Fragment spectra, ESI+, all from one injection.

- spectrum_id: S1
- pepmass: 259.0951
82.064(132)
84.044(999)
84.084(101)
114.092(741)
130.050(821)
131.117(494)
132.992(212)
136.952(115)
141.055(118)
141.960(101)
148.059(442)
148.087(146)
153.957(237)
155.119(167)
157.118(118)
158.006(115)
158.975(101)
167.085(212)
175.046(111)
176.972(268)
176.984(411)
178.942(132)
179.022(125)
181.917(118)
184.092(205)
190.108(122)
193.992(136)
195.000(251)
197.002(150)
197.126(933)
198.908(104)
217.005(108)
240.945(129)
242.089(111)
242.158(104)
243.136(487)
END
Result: Tentative composition C10H15N2O6+. Some main peaks are unassigned, so the spectrum may be mixed. Elutes at 179 s.

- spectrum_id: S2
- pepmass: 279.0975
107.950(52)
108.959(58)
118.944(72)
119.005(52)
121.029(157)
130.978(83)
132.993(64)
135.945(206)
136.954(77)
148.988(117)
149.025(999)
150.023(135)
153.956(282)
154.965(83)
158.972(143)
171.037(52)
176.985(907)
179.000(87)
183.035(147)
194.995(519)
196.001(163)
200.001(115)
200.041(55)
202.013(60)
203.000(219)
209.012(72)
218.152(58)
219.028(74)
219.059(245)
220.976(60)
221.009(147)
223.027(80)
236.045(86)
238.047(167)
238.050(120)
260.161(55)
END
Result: Likely metal adduct ion. Elutes at 182 s.

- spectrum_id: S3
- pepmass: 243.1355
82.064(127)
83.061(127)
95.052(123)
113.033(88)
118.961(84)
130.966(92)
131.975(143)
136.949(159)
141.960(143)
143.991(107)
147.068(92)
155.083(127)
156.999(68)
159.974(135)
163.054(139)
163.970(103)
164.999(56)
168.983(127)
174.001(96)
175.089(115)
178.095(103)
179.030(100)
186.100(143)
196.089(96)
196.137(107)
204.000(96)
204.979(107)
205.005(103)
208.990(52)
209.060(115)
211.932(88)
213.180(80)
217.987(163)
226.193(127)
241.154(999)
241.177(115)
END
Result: The ion is C11H19N2O4+. Another ion of the same compound would help confirm this. Some main peaks are unassigned, so the spectrum may be mixed. Elutes at 184 s.

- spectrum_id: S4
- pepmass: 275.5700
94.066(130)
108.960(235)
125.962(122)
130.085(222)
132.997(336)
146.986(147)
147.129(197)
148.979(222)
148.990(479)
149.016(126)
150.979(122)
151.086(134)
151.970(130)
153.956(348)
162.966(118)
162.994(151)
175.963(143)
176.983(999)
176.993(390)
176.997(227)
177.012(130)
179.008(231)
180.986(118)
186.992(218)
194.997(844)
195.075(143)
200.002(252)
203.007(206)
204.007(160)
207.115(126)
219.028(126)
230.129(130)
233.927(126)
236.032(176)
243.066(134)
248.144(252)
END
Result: No confident formula. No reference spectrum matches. Elutes at 193 s.

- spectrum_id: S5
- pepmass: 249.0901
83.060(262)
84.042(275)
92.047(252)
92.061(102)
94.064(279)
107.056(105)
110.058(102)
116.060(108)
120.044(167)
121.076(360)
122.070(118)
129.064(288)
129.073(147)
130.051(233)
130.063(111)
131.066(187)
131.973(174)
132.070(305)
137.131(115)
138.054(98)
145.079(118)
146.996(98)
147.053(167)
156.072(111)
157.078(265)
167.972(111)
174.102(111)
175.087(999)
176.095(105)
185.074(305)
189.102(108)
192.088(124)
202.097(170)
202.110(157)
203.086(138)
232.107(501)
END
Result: Tentative composition C12H13N2O4+. Elutes at 197 s.
Peak assignments: 83.060 C4H7N2+ | 94.064 C6H8N+ | 120.044 C7H6NO+ | 121.076 C7H9N2+ | 130.051 C5H8NO3+ | 138.054 C7H8NO2+ | 175.087 C10H11N2O+ (C2H2O3 lost)

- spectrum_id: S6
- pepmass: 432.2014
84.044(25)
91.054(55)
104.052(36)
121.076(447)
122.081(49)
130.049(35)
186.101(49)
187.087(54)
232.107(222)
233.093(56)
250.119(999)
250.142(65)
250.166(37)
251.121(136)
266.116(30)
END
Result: Tentative formulas, best first: C18H30N3O9+ 0.18. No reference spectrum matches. Elutes at 198 s.

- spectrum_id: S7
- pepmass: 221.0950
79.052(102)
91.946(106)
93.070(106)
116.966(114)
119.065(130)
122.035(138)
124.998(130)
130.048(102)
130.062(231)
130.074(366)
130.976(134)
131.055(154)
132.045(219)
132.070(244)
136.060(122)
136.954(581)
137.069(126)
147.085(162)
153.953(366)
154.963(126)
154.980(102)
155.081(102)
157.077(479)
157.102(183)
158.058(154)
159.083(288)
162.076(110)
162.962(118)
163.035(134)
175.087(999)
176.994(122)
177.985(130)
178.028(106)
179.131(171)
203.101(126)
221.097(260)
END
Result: Tentative composition C11H13N2O3+. This scan alone may not settle the call. Some main peaks are unassigned, so the spectrum may be mixed. Elutes at 199 s.

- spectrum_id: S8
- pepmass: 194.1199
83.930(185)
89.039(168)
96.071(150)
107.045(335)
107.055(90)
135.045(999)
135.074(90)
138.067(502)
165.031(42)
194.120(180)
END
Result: Tentative composition C11H16NO2+. This scan alone may not settle the call. Elutes at 201 s.
Peak assignments: 89.039 C7H5+ | 135.045 C8H7O2+ (C3H9N lost) | 194.120 precursor
